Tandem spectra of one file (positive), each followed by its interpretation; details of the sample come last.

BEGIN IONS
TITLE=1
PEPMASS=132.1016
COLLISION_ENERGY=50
44.049 11 C2H6N+
64.003 7
69.036 7
69.070 9 C5H9+
86.096 100 C5H12N+
88.075 8 C4H10NO+
108.130 6
132.102 15 precursor
END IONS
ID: Likely Leucine, CC(C)CC(N)C(=O)O or a close isomer (C6H13NO2, [M+H]+). Likely class: Carboxylic acids and derivatives. Estimated probability 0.80. tR 1.6 min.
Structure candidates for C6H13NO2 [M+H]+, most likely first: 80% Leucine, CC(C)CC(N)C(=O)O; 20% none of these

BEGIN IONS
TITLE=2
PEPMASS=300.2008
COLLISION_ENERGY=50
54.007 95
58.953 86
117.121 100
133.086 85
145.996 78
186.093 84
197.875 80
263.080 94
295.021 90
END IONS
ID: The ion is C12H30NO7+. This scan alone may not settle the call. Some main peaks are unassigned, so the spectrum may be mixed. tR 1.6 min.

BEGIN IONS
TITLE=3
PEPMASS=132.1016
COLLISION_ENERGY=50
44.049 12 C2H6N+
60.033 5
69.070 8 C5H9+
86.096 100 C5H12N+
END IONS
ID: Likely Leucine, CC(C)CC(N)C(=O)O or a close isomer (C6H13NO2, [M+H]+). Likely class: Carboxylic acids and derivatives. Estimated probability 0.82. tR 1.6 min.
Structure candidates for C6H13NO2 [M+H]+, most likely first: 82% Leucine, CC(C)CC(N)C(=O)O; 18% none of these

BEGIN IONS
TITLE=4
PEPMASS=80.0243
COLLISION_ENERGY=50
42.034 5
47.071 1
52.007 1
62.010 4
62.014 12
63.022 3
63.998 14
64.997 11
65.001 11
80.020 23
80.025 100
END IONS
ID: The ion is C2H7OS+. The selected precursor is its M+1 isotope peak. tR 1.6 min.

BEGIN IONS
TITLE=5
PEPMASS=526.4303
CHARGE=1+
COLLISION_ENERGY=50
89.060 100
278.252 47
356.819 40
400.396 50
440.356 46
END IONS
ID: Best ion formula, uncertain: C27H60NO8+. This scan alone may not settle the call. tR 1.5 min.

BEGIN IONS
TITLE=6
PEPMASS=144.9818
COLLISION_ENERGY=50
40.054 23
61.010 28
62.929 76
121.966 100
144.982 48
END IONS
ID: Reads as inorganic or metal-containing ion. Estimated probability 0.65. tR 1.7 min.

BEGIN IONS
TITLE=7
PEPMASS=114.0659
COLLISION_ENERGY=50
44.049 83 C2H6N+
72.081 7
114.066 100 precursor
END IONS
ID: Ion C4H8N3O+, likely [M+H]+ of C4H7N3O; structure open. This scan alone may not settle the call. Estimated probability 0.78. tR 1.7 min.
Structure candidates for C4H7N3O [M+H]+, most likely first: 33% Creatinine, CN1CC(=O)NC1=N; 67% none of these

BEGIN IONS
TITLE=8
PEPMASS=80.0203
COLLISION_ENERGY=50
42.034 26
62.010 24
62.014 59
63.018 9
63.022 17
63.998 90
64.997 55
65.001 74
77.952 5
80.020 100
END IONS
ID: No annotation. The spectrum may be mixed. tR 1.7 min.

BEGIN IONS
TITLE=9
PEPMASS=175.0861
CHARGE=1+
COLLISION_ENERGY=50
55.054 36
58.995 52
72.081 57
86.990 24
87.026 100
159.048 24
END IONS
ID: The ion is C10H11N2O+. This scan alone may not settle the call. Some main peaks are unassigned, so the spectrum may be mixed. tR 1.6 min.

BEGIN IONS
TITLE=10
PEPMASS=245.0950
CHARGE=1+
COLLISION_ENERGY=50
85.029 100 C4H5O2+
88.095 43
147.085 42 C7H15OS+
202.231 40
END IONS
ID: Best ion formula, uncertain: C10H17N2O3S+. Estimated probability 0.64. tR 1.6 min.

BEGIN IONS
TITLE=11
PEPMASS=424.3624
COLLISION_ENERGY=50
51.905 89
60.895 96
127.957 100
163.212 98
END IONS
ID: Best ion formula, uncertain: C22H50NO6+. This scan alone may not settle the call. Some main peaks are unassigned, so the spectrum may be mixed. tR 1.7 min.

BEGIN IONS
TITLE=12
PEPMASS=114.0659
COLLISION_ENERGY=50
44.049 86 C2H6N+
68.050 10
72.057 5
86.072 7 C3H8N3+
114.066 100 precursor
END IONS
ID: Likely Creatinine, CN1CC(=O)NC1=N (C4H7N3O, [M+H]+). Estimated probability 0.85. tR 1.6 min.
Structure candidates for C4H7N3O [M+H]+, most likely first: 85% Creatinine, CN1CC(=O)NC1=N; 15% none of these

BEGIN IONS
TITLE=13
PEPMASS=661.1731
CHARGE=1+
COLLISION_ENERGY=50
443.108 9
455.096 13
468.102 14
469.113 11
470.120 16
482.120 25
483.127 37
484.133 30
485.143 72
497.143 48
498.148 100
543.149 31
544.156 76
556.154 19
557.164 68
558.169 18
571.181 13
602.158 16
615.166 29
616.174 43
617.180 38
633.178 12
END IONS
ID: Neutral losses: CO to 633.178, C6H8O6 to 485.143. tR 1.6 min.

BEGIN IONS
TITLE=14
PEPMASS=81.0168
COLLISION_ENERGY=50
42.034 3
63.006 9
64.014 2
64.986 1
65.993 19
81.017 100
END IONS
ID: Neutral losses: H2O to 63.006. Small ions: 42.034 C2H4N+. tR 1.5 min.

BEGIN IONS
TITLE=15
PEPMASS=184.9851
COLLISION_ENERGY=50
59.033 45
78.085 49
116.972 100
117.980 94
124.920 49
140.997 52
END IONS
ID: Reads as inorganic or metal-containing ion. This scan alone may not settle the call. Estimated probability 0.78. tR 1.7 min.

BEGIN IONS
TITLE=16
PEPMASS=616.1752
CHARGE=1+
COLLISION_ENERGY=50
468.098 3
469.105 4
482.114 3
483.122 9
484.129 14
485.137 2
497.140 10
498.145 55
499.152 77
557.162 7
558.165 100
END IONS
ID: Tentative formulas, best first: C35H29F3NO4S+ (98% of fragment height). tR 1.6 min.

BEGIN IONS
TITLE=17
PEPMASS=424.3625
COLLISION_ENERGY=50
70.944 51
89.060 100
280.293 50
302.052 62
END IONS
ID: Tentatively Laureth-5, CCCCCCCCCCCCOCCOCCOCCOCCOCCO or a related isomer (C22H46O6, [M+NH4]+). Some main peaks are unassigned, so the spectrum may be mixed. tR 1.5 min.

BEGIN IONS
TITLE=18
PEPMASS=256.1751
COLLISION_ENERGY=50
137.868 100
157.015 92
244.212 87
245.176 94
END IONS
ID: Best ion formula, uncertain: C10H26NO6+. This scan alone may not settle the call. Some main peaks are unassigned, so the spectrum may be mixed. tR 1.7 min.

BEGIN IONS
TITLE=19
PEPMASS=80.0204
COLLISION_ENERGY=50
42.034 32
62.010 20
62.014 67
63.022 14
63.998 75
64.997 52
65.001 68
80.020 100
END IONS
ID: No annotation. The spectrum may be mixed. tR 1.5 min.

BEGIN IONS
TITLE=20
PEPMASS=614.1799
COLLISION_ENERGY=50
465.099 3
466.107 6
467.115 2
479.115 3
480.123 9 C17H22N9O4S2+
481.131 17 C19H25N6O5S2+
494.139 5 C18H24N9O4S2+
495.146 55 C20H27N6O5S2+
496.154 89 C18H26N9O4S2+
555.167 85
614.180 100 precursor
END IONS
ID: [2M+NH4]+ of C11H14N4O4S; best candidate, uncertain: 5'-Methylthioinosine, CSCC1OC(n2cnc3c(=O)[nH]cnc32)C(O)C1O. Another ion of the same compound would help confirm this. Estimated probability 0.53. tR 1.6 min.

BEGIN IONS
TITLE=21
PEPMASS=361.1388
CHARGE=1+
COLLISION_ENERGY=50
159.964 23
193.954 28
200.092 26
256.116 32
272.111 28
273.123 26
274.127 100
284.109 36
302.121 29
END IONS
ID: The ion is C18H21N2O6+. This scan alone may not settle the call. tR 1.6 min.

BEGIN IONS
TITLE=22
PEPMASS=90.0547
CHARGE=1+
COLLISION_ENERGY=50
44.049 100 C2H6N+
50.056 10
71.895 9
72.081 26
72.950 12
90.055 9 precursor
END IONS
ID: Ion C3H8NO2+, likely [M+H]+ of C3H7NO2; structure open. Estimated probability 0.83. tR 1.7 min.
Structure candidates for C3H7NO2 [M+H]+, most likely first: 17% Sarcosine, CNCC(=O)O; 4% beta-Alanine, NCCC(=O)O; 79% none of these

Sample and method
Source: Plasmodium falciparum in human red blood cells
Acquired on: Thermo Orbitrap Exploris 240
Time: 12 h
Health: infected
Material: red blood cells
Treatment: vehicle (DMSO)
Strain: PfD7-GFP
Sample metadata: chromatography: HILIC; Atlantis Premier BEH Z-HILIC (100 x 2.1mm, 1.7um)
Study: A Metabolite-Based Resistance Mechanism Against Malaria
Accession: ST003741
